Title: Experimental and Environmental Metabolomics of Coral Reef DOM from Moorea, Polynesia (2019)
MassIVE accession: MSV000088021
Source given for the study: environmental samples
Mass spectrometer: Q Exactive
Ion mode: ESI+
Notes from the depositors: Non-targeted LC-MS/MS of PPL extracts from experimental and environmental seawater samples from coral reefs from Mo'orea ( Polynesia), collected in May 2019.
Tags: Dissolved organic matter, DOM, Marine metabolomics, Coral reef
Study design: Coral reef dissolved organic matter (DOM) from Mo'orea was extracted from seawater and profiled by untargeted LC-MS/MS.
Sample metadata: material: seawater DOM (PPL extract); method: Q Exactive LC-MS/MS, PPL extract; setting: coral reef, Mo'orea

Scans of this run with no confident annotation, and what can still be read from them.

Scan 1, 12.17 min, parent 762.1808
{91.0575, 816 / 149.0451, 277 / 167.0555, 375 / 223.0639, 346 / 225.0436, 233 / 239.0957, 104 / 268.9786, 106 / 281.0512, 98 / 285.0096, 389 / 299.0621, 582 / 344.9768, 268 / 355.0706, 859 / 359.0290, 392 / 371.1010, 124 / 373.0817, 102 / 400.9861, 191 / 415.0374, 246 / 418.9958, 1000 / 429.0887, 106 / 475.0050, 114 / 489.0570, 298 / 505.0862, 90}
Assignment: Likely siloxane background ion. (p = 0.95)

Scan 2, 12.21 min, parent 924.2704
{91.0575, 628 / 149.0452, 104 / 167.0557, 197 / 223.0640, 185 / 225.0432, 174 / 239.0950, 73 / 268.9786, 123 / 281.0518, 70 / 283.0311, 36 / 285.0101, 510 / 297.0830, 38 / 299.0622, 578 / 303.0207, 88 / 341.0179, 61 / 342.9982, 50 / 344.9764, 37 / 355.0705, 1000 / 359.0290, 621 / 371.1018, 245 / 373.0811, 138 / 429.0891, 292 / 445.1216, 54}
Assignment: Likely siloxane background ion. (p = 0.95)

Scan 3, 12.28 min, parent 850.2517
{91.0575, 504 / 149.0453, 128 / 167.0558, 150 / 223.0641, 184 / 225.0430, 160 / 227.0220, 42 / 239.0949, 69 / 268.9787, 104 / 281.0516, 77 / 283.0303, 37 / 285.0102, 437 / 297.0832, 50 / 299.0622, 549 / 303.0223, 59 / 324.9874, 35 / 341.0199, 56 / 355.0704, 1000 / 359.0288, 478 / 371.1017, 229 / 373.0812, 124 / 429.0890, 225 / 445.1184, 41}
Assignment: Likely siloxane background ion. (p = 0.95)

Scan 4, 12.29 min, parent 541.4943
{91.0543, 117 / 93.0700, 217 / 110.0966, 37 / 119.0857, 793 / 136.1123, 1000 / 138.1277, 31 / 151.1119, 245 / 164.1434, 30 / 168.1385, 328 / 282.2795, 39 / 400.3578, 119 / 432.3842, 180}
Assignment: Formula candidates: C32H65N2O4+ 0.63. If C32H65N2O4+: fragment formulas: 168.1385 C10H18NO+, 151.1119 C10H15O+, 136.1123 C9H14N+, 119.0857 C9H11+, 93.0700 C7H9+, 91.0543 C7H7+. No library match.

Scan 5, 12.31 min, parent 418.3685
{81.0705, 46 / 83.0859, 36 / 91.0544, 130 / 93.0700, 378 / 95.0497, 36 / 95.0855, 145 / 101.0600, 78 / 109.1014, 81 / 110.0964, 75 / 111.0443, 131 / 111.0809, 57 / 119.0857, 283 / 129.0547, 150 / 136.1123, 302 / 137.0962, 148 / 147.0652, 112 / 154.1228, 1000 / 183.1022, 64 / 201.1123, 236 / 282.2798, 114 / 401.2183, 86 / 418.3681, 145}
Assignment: Best ion formula, uncertain: C27H48NO2+. (p = 0.60).
Peaks:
- 81.0705: C6H9+
- 91.0544: C7H7+
- 93.0700: C7H9+
- 95.0855: C7H11+
- 101.0600: C5H9O2+
- 109.1014: C8H13+
- 110.0964: C7H12N+
- 111.0443: C6H7O2+
- 111.0809: C7H11O+
- 119.0857: C9H11+
- 136.1123: C9H14N+
- 137.0962: C9H13O+
- 154.1228: C9H16NO+
- 282.2798: C18H36NO+
- 418.3681: C27H48NO2+ precursor

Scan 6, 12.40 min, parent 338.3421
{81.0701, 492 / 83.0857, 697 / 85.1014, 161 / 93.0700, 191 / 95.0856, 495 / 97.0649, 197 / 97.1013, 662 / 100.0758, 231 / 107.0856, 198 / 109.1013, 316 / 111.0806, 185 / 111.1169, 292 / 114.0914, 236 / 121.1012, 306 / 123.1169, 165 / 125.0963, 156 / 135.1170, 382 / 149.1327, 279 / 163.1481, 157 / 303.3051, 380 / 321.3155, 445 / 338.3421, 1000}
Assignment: Ion C22H44NO+, likely [M+H]+ of C22H43NO; structure open. Class: Fatty Acyls. (p = 0.98).
Peaks:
- 81.0701: C6H9+
- 83.0857: C6H11+
- 85.1014: C6H13+
- 93.0700: C7H9+
- 95.0856: C7H11+
- 97.0649: C6H9O+
- 97.1013: C7H13+
- 100.0758: C5H10NO+
- 107.0856: C8H11+
- 109.1013: C8H13+
- 111.0806: C7H11O+
- 111.1169: C8H15+
- 114.0914: C6H12NO+
- 121.1012: C9H13+
- 123.1169: C9H15+
- 125.0963: C8H13O+
- 135.1170: C10H15+
- 149.1327: C11H17+
- 163.1481: C12H19+
- 303.3051: C22H39+ (H2O + NH3 lost)
- 321.3155: C22H41O+ (NH3 lost)
- 338.3421: C22H44NO+ precursor

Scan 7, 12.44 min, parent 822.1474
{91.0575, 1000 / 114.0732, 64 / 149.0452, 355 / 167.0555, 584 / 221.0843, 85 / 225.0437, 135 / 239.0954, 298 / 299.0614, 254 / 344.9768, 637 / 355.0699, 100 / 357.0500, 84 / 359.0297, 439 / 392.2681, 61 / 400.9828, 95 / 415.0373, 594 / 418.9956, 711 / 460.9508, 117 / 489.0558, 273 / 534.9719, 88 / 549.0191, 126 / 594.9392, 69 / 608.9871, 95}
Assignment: Likely siloxane background ion. This scan alone may not settle the call. (p = 0.93)

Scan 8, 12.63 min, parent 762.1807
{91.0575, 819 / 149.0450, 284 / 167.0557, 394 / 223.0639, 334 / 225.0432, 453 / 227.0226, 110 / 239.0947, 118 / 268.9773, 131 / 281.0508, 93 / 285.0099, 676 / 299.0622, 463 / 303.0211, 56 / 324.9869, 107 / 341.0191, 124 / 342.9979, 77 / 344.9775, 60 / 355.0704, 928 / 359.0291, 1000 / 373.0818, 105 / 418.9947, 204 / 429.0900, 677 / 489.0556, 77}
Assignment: Likely siloxane background ion. (p = 0.95)

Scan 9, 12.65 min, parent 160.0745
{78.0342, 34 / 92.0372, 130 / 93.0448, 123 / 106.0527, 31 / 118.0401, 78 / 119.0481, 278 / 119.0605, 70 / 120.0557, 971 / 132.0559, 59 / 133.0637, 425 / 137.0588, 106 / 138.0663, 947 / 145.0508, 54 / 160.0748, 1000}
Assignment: Losses from the precursor: HCN to 133.0637. Fragments with one fitting formula: 145.0508 C7H5N4+, 132.0559 C7H6N3+, 120.0557 C6H6N3+, 119.0605 C7H7N2+, 118.0401 C6H4N3+, 93.0448 C5H5N2+. No formula scored well. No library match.

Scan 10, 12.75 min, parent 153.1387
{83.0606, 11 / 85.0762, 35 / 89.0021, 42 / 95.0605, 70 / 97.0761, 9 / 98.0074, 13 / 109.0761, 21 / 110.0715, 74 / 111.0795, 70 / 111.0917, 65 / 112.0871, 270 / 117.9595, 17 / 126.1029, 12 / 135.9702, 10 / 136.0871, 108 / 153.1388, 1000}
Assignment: Best ion formula, uncertain: C9H17N2+. The call may need more than this one scan.

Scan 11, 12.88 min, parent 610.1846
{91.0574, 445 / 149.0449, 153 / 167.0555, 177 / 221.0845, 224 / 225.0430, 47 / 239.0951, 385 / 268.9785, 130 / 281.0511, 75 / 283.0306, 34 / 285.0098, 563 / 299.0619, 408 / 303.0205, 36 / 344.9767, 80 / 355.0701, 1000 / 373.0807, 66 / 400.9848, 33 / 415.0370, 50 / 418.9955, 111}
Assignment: Likely siloxane background ion. (p = 0.95)

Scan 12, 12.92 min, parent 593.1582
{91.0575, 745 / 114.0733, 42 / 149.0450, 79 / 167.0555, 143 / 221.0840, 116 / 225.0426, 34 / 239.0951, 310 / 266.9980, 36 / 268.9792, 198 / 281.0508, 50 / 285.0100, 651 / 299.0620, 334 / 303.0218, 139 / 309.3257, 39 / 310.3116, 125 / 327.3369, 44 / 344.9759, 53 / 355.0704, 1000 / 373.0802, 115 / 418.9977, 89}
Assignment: Likely siloxane background ion. (p = 0.95)

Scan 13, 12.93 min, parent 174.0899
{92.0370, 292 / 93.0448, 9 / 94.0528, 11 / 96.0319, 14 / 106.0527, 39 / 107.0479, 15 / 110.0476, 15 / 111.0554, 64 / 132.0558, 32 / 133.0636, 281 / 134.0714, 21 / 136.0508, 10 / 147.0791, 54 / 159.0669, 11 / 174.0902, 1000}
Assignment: Losses from the precursor: HCN to 147.0791. Fragments with one fitting formula: 134.0714 C7H8N3+, 132.0558 C7H6N3+. No formula scored well. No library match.

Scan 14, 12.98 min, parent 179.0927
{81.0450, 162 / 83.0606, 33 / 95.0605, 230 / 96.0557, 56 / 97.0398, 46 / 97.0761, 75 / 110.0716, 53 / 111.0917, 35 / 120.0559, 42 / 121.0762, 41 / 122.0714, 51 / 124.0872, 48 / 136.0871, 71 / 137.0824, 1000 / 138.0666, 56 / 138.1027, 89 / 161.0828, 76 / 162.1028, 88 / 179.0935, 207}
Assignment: Ion C8H11N4O+, likely [M+H]+ of C8H10N4O; structure open. (p = 0.82).
Peaks:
- 81.0450: C4H5N2+ (C4H6N2O lost)
- 95.0605: C5H7N2+ (C3H4N2O lost)
- 96.0557: C4H6N3+ (C4H5NO lost)
- 97.0398: C4H5N2O+ (C4H6N2 lost)
- 97.0761: C5H9N2+ (C3H2N2O lost)
- 110.0716: C5H8N3+ (C3H3NO lost)
- 120.0559: C6H6N3+ (C2H5NO lost)
- 121.0762: C7H9N2+ (CH2N2O lost)
- 122.0714: C6H8N3+ (C2H3NO lost)
- 124.0872: C6H10N3+ (C2HNO lost)
- 136.0871: C7H10N3+ (HNCO lost)
- 137.0824: C6H9N4+ (C2H2O lost)
- 138.0666: C6H8N3O+ (C2H3N lost)
- 161.0828: C8H9N4+ (H2O lost)
- 179.0935: C8H11N4O+ precursor

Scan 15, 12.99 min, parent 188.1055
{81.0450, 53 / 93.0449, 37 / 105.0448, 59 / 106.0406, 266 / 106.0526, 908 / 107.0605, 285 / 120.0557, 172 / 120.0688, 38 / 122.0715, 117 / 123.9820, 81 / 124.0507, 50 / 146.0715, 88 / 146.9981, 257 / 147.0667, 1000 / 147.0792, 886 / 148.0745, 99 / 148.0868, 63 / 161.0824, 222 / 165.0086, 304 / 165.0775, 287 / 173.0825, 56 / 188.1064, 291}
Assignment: Fragments with one fitting formula: 173.0825 C9H9N4+, 161.0824 C8H9N4+, 148.0868 C8H10N3+, 147.0667 C7H7N4+, 146.0715 C8H8N3+, 122.0715 C6H8N3+, 120.0557 C6H6N3+. No formula scored well. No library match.

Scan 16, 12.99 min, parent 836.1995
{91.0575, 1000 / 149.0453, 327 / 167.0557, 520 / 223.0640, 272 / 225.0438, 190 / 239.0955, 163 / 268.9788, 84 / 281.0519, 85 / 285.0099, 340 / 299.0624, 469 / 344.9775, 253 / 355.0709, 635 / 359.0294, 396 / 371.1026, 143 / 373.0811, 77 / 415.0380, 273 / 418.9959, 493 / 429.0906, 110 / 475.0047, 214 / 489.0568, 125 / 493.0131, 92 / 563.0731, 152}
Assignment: Likely siloxane background ion. (p = 0.95)

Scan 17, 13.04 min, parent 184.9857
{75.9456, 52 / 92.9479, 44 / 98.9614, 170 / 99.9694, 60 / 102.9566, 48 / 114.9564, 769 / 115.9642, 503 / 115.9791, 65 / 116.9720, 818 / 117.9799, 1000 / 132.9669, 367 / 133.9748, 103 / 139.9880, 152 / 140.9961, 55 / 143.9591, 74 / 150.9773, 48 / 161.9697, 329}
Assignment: Likely inorganic or metal-containing ion. (p = 0.80)

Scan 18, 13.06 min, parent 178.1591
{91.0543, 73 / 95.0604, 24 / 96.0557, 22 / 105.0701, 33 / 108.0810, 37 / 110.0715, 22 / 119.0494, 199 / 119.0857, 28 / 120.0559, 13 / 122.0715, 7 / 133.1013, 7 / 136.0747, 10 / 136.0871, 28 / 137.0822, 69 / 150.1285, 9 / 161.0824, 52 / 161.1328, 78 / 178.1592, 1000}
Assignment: Ion C12H20N+, likely [M+H]+ of C12H19N; structure open.

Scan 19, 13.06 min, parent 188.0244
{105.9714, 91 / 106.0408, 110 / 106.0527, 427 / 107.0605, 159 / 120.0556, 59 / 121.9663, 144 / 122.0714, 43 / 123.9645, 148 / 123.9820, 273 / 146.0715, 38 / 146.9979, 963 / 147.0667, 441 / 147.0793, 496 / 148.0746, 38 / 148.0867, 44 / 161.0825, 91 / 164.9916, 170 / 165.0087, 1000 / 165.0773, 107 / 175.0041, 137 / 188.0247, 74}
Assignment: Likely iron adduct ion: FeC5H12N2O2+. This scan alone may not settle the call. (p = 0.79)

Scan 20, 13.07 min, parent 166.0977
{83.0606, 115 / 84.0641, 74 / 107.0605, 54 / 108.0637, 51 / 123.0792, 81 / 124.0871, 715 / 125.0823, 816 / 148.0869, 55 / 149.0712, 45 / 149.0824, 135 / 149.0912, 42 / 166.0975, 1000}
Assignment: Ion C8H12N3O+, likely [M+H]+ of C8H11N3O; structure open.

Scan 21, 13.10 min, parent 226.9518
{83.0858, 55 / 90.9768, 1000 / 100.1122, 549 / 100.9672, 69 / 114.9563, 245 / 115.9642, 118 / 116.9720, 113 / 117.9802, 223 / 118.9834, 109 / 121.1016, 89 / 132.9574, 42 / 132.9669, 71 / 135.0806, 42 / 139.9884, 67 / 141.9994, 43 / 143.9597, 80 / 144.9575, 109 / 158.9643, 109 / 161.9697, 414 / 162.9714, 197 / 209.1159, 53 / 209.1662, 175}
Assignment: Likely inorganic or metal-containing ion. This scan alone may not settle the call. (p = 0.78)

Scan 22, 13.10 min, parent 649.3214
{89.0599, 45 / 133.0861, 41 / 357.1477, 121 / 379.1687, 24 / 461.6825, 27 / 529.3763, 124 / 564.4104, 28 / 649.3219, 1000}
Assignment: Fragments with one fitting formula: 133.0861 C6H13O3+, 89.0599 C4H9O2+. Often a marker: 133.0861 (polyethylene glycol unit), 89.0599 (polyethylene glycol unit); isomers are possible. No formula scored well. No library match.
